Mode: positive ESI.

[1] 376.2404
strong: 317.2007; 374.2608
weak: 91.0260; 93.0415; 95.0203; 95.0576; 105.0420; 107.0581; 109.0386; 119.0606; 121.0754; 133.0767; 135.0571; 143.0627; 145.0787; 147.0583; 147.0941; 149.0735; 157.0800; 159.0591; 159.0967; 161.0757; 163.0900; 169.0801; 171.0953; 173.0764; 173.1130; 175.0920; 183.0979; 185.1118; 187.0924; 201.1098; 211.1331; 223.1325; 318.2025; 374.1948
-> By mass alone: 119.0606 C7H7N2+. Elutes at 1.7 min.

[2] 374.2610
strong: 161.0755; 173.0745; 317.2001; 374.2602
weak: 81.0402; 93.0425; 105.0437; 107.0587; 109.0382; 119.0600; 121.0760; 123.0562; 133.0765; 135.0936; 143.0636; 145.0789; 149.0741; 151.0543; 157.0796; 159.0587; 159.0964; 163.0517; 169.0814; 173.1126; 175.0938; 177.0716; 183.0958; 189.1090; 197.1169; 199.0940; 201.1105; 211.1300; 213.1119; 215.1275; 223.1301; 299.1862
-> By mass alone: 119.0600 C7H7N2+. Elutes at 1.8 min.

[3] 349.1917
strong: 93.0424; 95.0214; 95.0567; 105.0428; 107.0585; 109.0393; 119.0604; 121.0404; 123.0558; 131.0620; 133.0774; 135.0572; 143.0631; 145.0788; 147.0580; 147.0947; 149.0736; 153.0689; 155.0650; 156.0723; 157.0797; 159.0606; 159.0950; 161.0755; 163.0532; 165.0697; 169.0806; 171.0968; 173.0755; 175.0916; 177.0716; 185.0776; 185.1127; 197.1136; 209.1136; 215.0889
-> By mass alone: 123.0558 C6H7N2O+, 119.0604 C7H7N2+, 109.0393 C5H5N2O+. Elutes at 0.8 min.

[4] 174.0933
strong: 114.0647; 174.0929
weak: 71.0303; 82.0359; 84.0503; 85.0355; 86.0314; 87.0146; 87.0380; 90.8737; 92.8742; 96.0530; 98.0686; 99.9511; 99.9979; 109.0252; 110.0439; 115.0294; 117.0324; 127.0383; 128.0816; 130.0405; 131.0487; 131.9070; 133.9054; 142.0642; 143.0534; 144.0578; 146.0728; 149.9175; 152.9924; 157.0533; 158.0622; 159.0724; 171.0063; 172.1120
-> No annotation. Elutes at 0.3 min.

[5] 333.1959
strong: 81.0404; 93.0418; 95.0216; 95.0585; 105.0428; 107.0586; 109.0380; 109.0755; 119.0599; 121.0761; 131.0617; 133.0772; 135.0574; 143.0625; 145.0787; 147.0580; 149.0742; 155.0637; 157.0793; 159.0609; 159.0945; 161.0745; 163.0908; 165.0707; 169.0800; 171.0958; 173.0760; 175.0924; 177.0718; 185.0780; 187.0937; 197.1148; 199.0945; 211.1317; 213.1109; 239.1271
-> By mass alone: 119.0599 C7H7N2+, 109.0755 C6H9N2+. Elutes at 0.6 min.

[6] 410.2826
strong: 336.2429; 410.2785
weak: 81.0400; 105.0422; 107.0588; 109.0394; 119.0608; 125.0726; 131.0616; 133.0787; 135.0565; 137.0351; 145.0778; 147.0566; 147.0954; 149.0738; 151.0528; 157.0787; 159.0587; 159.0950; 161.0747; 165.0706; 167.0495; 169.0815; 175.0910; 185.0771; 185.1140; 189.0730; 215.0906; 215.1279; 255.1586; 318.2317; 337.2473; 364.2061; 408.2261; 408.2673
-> By mass alone: 119.0608 C7H7N2+, 109.0394 C5H5N2O+. Elutes at 0.4 min.

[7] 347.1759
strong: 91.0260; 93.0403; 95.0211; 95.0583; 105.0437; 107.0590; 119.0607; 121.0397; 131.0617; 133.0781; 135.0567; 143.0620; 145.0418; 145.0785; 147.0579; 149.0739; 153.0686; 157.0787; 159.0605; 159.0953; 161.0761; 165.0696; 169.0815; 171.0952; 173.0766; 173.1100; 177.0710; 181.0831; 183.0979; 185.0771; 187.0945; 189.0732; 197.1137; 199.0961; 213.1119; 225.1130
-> By mass alone: 119.0607 C7H7N2+. Elutes at 0.6 min.

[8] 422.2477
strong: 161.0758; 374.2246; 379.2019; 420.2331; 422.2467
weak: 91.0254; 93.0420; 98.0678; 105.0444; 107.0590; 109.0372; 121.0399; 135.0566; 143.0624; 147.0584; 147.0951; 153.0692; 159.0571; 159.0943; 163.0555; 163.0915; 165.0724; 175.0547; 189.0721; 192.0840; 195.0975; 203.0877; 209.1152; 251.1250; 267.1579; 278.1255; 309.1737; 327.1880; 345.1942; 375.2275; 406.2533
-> By mass alone: 105.0444 C6H5N2+. Elutes at 0.3 min.

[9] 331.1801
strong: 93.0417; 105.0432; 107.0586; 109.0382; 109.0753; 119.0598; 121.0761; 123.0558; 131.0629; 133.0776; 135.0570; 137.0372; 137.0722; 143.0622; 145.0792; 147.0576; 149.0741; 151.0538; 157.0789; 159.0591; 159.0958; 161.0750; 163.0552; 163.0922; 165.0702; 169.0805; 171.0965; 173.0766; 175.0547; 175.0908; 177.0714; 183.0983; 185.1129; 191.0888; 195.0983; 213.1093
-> By mass alone: 165.0702 C13H9+, 123.0558 C6H7N2O+, 119.0598 C7H7N2+. Elutes at 0.9 min.

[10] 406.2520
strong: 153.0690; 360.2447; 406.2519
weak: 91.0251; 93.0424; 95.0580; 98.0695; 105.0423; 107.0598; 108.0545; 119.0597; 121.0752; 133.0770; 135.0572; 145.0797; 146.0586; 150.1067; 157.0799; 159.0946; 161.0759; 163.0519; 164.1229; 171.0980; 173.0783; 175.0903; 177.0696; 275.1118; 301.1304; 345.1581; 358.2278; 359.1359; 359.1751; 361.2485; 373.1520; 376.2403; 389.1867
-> Losses from the precursor: CH2O to 376.2403, CH2O2 to 360.2447. By mass alone: 107.0598 C6H7N2+. Elutes at 0.9 min.

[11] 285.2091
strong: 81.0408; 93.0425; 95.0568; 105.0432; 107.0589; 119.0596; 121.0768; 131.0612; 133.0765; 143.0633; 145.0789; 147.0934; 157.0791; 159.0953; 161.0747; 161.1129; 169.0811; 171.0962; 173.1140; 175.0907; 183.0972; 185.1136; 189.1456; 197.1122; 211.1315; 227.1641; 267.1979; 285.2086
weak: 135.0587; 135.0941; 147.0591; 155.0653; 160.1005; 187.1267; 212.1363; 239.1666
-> Losses from the precursor: H2O to 267.1979, C2H6O to 239.1666. Elutes at 1.8 min.

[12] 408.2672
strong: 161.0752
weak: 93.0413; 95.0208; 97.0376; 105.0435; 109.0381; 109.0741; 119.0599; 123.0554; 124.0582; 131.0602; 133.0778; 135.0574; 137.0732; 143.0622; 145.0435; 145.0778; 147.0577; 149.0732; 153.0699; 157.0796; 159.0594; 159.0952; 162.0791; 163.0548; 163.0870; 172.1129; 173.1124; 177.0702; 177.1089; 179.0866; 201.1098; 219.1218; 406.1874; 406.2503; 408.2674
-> By mass alone: 123.0554 C6H7N2O+, 119.0599 C7H7N2+. Elutes at 0.4 min.

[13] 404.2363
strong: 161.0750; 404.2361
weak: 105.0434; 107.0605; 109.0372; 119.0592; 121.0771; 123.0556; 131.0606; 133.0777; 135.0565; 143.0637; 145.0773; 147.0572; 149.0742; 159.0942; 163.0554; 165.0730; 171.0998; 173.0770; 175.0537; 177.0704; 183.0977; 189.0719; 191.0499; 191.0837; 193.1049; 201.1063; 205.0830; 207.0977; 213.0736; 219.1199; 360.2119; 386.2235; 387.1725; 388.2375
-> By mass alone: 123.0556 C6H7N2O+, 107.0605 C6H7N2+. Elutes at 0.4 min.

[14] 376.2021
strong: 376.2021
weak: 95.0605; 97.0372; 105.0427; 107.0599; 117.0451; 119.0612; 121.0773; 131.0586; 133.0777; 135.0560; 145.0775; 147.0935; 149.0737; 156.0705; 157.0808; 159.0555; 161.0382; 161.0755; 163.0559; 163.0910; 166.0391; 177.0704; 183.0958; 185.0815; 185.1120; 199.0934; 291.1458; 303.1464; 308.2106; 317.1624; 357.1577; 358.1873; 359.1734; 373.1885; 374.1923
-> By mass alone: 117.0451 C7H5N2+, 107.0599 C6H7N2+, 95.0605 C5H7N2+. Elutes at 1.2 min.

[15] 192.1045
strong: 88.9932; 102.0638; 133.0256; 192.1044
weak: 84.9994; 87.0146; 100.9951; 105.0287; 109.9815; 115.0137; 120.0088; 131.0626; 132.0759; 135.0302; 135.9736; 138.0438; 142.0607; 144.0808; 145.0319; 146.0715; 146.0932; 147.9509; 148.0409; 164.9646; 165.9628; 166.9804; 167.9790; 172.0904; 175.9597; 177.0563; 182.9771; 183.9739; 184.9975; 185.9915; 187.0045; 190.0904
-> Unassigned. Elutes at 0.2 min.

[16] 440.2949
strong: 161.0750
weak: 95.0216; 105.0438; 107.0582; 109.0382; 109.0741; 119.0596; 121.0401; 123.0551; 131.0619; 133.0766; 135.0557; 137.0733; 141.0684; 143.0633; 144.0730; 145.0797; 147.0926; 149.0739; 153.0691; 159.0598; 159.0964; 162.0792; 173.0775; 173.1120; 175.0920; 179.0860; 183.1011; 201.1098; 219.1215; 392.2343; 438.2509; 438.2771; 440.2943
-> By mass alone: 123.0551 C6H7N2O+. Elutes at 0.4 min.

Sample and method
Species: Sarcophyton glaucum
MS platform: maXis
Extract: dichloromethane-methanol (1:1)
Genotype: clade D
Method: C18 reverse phase, ESI positive, maXis
Material: soft coral tissue, dried
Latitude and longitude as deposited: 7.21 N, 134.38 E
Project: Sarcophyton coral samples from Palau
